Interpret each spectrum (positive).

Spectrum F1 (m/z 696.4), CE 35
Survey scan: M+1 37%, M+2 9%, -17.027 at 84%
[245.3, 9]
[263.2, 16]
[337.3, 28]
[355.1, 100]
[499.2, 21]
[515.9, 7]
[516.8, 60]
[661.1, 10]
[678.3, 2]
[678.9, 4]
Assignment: Tentative composition C37H59N3NaO8+. The call may need more than this one scan. Estimated probability 0.71. tR 44.0 min.
Possible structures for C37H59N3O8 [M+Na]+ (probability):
  Fusaristatin B, C=C1NC(=O)C(C)C(CCC(C)C(=O)C=CC(C)=CCCC(C)CCCCCC)OC(=O)C(CCCC(=O)O)NC(=O)C(C)CNC1=O (31%)
  none of these (69%)

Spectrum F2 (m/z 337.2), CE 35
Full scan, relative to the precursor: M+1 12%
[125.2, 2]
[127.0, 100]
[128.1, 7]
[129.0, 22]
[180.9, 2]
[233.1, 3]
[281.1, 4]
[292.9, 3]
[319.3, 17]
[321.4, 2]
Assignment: Tentative composition C20H33O4+. The call may need more than this one scan. tR 45.8 min.

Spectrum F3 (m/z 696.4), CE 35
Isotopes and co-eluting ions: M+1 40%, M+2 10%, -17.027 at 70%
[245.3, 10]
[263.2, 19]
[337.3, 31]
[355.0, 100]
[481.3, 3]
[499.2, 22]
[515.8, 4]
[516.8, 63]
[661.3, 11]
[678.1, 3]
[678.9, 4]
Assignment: Tentative composition C37H59N3NaO8+. The call may need more than this one scan. tR 44.1 min.

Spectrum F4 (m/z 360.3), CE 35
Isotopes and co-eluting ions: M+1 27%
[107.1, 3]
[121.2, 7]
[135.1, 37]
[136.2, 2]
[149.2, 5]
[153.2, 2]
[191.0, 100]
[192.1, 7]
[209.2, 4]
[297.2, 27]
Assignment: Tentative composition C20H42NO4+. The call may need more than this one scan. tR 45.6 min.

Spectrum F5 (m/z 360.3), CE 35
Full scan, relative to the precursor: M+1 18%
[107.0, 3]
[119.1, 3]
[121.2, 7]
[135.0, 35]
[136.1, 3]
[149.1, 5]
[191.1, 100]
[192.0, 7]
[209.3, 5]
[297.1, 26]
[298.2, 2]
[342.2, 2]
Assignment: Tentative composition C20H42NO4+. The call may need more than this one scan. tR 45.4 min.

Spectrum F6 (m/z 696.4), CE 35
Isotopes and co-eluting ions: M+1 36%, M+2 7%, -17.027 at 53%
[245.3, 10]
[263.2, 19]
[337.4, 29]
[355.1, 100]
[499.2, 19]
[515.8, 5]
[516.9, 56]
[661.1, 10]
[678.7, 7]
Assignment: Tentative composition C37H59N3NaO8+. The call may need more than this one scan. Estimated probability 0.66. tR 44.1 min.
Possible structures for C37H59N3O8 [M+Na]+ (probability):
  Fusaristatin B, C=C1NC(=O)C(C)C(CCC(C)C(=O)C=CC(C)=CCCC(C)CCCCCC)OC(=O)C(CCCC(=O)O)NC(=O)C(C)CNC1=O (31%)
  none of these (69%)

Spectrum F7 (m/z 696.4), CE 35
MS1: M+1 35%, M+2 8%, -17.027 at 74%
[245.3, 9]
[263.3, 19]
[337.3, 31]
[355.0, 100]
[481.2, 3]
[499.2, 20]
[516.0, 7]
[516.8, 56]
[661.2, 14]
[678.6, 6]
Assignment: Tentative composition C37H59N3NaO8+. The call may need more than this one scan. tR 44.1 min.

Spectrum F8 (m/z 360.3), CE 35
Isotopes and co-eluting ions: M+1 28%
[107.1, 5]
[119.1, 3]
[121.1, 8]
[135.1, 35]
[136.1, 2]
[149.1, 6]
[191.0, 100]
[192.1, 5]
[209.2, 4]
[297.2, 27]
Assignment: Tentative composition C20H42NO4+. The call may need more than this one scan. tR 45.3 min.

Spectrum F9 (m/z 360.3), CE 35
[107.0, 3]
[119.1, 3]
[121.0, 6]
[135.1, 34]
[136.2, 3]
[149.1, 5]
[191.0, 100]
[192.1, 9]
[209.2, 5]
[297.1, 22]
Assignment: Tentative composition C20H42NO4+. The call may need more than this one scan. tR 45.3 min.

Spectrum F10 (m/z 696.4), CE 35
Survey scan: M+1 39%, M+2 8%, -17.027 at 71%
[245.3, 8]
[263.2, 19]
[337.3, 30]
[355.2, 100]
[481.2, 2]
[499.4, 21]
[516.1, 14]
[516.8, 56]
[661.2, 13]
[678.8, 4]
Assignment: Tentative composition C37H59N3NaO8+. The call may need more than this one scan. Estimated probability 0.74. tR 44.1 min.
Possible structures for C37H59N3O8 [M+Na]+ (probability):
  Fusaristatin B, C=C1NC(=O)C(C)C(CCC(C)C(=O)C=CC(C)=CCCC(C)CCCCCC)OC(=O)C(CCCC(=O)O)NC(=O)C(C)CNC1=O (31%)
  none of these (69%)

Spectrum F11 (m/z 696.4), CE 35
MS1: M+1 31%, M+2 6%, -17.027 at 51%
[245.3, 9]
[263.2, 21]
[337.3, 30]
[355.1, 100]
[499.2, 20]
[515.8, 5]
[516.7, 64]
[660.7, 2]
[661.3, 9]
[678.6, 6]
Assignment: Tentative composition C37H59N3NaO8+. The call may need more than this one scan. tR 44.1 min.

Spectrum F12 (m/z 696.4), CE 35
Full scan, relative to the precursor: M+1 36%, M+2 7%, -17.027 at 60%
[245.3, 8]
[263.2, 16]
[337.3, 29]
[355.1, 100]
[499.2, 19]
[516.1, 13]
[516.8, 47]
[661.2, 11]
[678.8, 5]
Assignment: Tentative composition C37H59N3NaO8+. The call may need more than this one scan. tR 44.2 min.

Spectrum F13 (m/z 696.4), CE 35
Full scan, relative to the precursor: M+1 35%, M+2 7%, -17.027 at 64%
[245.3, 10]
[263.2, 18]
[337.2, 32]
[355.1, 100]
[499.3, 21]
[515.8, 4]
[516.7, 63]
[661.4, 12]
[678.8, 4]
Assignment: Tentative composition C37H59N3NaO8+. The call may need more than this one scan. tR 44.0 min.

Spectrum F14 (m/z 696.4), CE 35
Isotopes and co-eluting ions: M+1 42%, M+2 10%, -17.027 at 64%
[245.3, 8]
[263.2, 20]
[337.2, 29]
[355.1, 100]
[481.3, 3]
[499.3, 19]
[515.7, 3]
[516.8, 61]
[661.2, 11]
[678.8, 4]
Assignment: Tentative composition C37H59N3NaO8+. The call may need more than this one scan. tR 44.2 min.

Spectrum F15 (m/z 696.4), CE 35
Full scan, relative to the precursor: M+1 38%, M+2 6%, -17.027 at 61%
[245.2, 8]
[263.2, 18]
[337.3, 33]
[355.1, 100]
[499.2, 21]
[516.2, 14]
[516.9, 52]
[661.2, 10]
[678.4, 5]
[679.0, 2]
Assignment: Tentative composition C37H59N3NaO8+. The call may need more than this one scan. tR 44.1 min.

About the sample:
Study organism: Arabidopsis thaliana
Mass spectrometer: LTQ-FT (Thermo Fisher Scientific)
Sample metadata: organism: Arabidopsis thaliana; ecotype: T87; tissue: culture cell
Data set: Arabidopsis thaliana T87 culture cell metabolite analysis
Repository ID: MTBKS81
